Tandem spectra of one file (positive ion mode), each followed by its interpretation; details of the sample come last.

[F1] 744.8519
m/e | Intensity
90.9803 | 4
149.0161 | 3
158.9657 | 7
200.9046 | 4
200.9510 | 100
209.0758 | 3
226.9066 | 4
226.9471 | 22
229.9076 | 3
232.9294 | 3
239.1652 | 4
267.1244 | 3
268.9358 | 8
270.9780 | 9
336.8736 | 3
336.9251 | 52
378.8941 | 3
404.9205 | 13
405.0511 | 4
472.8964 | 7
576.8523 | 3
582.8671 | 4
Reads as salt cluster ion (C8H13O22PNa11+). Retention 13.3 min.

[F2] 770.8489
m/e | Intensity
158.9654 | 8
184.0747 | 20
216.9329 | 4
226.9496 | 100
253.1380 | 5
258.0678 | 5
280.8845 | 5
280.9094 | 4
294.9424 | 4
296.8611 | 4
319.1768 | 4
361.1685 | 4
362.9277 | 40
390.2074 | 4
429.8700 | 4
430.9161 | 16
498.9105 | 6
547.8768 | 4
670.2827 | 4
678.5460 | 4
Reads as salt cluster ion (C11H7O18F6Na10+). A better scan would help confirm this. Retention 13.3 min.

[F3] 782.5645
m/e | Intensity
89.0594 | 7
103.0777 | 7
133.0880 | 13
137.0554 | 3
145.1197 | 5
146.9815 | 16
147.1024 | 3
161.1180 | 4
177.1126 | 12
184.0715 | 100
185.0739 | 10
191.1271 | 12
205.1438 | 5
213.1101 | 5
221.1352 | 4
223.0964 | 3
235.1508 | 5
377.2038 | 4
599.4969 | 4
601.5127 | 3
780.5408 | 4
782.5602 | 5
Best ion formula, uncertain: C44H81NO8P+. Retention 9.4 min.

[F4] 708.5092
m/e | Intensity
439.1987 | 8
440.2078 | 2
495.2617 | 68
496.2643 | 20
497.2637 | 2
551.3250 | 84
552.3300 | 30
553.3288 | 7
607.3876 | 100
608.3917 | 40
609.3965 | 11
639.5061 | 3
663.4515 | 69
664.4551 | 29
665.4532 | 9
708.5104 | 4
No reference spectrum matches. Ranked ion formulas (unconfirmed): C37H75NO9P+ (score 0.14, explains 87%). Retention 12.0 min.

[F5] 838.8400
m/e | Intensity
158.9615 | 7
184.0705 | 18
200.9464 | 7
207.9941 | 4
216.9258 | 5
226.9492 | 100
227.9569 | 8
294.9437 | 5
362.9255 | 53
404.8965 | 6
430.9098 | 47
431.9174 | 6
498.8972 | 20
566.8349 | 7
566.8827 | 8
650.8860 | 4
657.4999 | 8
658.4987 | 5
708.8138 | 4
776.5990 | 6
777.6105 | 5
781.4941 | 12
Reads as salt cluster ion (C12H8O20F6Na11+). Retention 13.3 min.

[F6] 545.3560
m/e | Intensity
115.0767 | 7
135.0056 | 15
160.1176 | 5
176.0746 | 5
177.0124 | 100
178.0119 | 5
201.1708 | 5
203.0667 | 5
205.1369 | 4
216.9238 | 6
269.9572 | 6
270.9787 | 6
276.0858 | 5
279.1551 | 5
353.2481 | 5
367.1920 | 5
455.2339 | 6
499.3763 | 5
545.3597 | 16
Best ion formula, uncertain: C34H50NaO4+. Much of the strong signal is not assigned to this ion. Retention 10.8 min.

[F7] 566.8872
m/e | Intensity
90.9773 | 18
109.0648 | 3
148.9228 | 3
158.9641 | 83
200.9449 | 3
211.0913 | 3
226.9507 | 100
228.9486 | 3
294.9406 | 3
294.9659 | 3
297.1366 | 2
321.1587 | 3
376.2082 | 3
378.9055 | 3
Reads as inorganic or metal-containing ion. Retention 13.3 min.

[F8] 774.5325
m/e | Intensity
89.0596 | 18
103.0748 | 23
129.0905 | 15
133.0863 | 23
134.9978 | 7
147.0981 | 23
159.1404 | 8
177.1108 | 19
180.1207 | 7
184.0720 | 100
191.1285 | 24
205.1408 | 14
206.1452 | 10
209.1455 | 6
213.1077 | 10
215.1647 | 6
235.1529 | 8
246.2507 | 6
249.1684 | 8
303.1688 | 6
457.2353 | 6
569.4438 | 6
Best ion formula, uncertain: C45H77NO7P+. Retention 9.5 min.
Fragment ions: 457.2353 = C23H38O7P+ | 215.1647 = C12H23O3+ | 191.1285 = C9H19O4+ | 129.0905 = C7H13O2+ | 103.0748 = C5H11O2+

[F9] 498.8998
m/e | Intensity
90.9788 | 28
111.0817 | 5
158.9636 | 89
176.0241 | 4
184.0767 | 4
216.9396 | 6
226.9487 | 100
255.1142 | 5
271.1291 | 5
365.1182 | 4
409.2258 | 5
Reads as salt cluster ion (C7H3O10F6Na6+). Retention 13.3 min.

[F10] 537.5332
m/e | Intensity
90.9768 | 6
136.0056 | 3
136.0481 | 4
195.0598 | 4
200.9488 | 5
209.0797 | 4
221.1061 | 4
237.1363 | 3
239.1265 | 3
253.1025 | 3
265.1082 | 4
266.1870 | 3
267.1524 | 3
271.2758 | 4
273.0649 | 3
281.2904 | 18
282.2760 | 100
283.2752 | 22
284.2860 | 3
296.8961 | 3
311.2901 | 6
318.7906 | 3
Best ion formula, uncertain: C34H69N2O2+. Much of the strong signal is not assigned to this ion. Retention 10.3 min.

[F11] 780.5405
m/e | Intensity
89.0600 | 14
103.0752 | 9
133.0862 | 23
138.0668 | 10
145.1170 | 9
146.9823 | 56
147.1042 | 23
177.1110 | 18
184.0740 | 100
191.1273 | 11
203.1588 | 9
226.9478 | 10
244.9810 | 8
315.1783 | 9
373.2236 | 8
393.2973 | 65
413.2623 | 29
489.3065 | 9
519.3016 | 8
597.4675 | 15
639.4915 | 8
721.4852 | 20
Best ion formula, uncertain: C42H80NNaO8P+. A better scan would help confirm this. Retention 9.6 min.
Fragment ions: 393.2973 = C22H42NaO4+ | 244.9810 = C6H7NaO7P+ | 191.1273 = C9H19O4+ | 147.1042 = C10H13N+• | 146.9823 = C2H5NaO4P+ | 103.0752 = C5H11O2+

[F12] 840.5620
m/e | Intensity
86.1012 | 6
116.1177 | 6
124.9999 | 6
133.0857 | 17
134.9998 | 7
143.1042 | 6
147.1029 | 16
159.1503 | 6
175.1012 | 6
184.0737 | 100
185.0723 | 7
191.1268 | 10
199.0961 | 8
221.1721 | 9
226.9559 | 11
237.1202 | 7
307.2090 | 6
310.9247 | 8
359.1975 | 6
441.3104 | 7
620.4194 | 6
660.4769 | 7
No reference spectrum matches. Formula: undetermined. Low-mass fragments fit 159.1503 C8H19N2O+, 116.1177 C5H14N3+. Retention 9.9 min.

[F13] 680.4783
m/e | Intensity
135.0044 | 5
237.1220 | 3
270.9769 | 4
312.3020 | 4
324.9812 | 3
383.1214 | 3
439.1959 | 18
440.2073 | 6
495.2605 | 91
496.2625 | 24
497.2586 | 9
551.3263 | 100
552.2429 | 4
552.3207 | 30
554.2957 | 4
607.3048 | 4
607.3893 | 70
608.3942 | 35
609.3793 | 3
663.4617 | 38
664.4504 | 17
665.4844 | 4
Best ion formula, uncertain: C42H67NO4P+. Class: Organic phosphoric acids and derivatives. Retention 12.0 min.
Fragment ions: 664.4504 = C41H63NO4P+ (CH4 lost) | 607.3893 = C38H56O4P+ (C4H11N lost) | 552.3207 = C33H47NO4P+ | 551.3263 = C34H48O4P+

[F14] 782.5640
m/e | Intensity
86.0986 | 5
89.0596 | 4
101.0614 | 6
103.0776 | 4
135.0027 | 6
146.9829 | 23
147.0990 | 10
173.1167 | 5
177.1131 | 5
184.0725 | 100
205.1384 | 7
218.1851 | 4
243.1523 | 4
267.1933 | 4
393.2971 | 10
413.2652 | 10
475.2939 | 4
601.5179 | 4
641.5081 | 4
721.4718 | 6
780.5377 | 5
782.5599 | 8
Ion C44H81NO8P+, likely [M+H]+ of C44H80NO8P; structure open. Class: Glycerophospholipids. Retention 9.6 min.
Fragment ions: 413.2652 = C19H42O7P+ | 173.1167 = C9H17O3+

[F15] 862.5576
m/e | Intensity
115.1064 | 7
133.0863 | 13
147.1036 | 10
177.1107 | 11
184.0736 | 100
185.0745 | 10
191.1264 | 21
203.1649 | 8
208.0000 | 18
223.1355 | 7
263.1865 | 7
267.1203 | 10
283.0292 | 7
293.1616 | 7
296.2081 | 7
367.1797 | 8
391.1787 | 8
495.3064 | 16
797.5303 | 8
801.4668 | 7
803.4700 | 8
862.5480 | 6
A weak lead: PC 40:8;O2, C48H80NO10P, [M+H]+. Retention 9.6 min.
Fragment ions: 797.5303 = C44H78O10P+ (C4H3N lost) | 296.2081 = C13H30NO6+ | 293.1616 = C13H25O7+ | 263.1865 = C13H27O5+ | 208.0000 = C5H7NO6P+ | 203.1649 = C11H23O3+ | 147.1036 = C10H13N+•

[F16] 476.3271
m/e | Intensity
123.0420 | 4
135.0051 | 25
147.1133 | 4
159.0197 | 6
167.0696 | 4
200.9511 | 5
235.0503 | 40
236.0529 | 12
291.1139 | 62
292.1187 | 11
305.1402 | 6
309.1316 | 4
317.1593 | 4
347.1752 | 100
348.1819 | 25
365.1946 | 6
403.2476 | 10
Best ion formula, uncertain: C30H42N3O2+. A better scan would help confirm this. Retention 9.7 min.
Ranked candidates for C30H38N2O2 [M+NH4]+: Elacestrant, CCNCCc1ccc(CN(CC)c2cc(OC)ccc2C2CCc3cc(O)ccc3C2)cc1 0.10 | not listed 0.90
Fragment ions: 348.1819 = C22H24N2O2+• | 347.1752 = C22H23N2O2+ | 291.1139 = C18H15N2O2+ | 147.1133 = C6H15N2O2+

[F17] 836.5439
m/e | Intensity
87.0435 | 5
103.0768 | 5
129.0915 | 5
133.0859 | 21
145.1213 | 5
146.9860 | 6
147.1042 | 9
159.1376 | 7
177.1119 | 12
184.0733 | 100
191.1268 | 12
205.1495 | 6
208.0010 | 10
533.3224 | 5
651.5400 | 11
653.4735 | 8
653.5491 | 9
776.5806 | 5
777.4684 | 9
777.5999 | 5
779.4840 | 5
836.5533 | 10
Ion C46H79NO10P+, likely [M+H]+ of C46H78NO10P; structure open. A better scan would help confirm this. Retention 9.5 min.
Fragment ions: 836.5533 = precursor | 779.4840 = C43H72O10P+ (C3H7N lost) | 777.4684 = C43H70O10P+ (C3H9N lost) | 653.5491 = C43H73O4+ | 533.3224 = C27H50O8P+ | 208.0010 = C5H7NO6P+ | 191.1268 = C9H19O4+ | 159.1376 = C9H19O2+ | 145.1213 = C8H17O2+ | 129.0915 = C7H13O2+ | 87.0435 = C4H7O2+

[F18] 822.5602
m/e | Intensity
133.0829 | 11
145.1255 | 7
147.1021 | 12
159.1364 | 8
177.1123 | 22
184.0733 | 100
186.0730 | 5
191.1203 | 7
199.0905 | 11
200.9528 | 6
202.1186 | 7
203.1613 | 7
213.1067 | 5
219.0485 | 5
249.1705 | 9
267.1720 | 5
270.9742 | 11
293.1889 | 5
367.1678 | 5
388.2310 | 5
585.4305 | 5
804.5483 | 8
Likely the lipid PC 38:6;O (C46H80NO9P, [M+H]+). Retention 9.6 min.
Fragment ions: 585.4305 = C33H62O6P+ | 267.1720 = C12H28O4P+ | 249.1705 = C12H25O5+ | 147.1021 = C7H15O3+

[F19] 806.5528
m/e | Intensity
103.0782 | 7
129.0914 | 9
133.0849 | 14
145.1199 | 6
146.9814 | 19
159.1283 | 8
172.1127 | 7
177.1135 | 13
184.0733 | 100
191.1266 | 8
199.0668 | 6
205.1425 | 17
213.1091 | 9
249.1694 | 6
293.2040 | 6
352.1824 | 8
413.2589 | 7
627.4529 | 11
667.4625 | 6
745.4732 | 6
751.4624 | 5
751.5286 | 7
Best ion formula, uncertain: C42H81NO11P+. A better scan would help confirm this. Retention 9.8 min.
Fragment ions: 627.4529 = C39H64O4P+ | 249.1694 = C12H25O5+ | 205.1425 = C10H21O4+ | 191.1266 = C9H19O4+ | 172.1127 = C12H14N+ | 129.0914 = C7H13O2+

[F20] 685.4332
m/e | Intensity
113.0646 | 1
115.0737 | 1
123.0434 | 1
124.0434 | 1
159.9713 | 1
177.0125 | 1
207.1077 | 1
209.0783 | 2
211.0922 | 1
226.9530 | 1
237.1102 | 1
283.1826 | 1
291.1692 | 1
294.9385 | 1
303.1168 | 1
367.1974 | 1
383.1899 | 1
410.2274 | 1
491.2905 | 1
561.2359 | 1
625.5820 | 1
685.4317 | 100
Best ion formula, uncertain: C42H63NaO4P+. Another ion of the same compound would help confirm this. Retention 11.9 min.

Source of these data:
Organism or sample type: Mus musculus
Instrument: maXis 4G
Study design: Mice were gavaged with vehicle or bile acids (glycocholic, taurocholic, a mix of novel phenylalanocholic, leucocholic and tyrosocholic acids, and PLT). Feces, blood and gut and liver tissues were sampled to follow bile acid metabolism and distribution.
Preparation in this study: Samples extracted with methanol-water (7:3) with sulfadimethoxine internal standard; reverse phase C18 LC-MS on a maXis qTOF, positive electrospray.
Treatment: glycocholic acid gavage
Material: blood
Extract: methanol-water (7:3)
Project: Bile acids gavage experiment
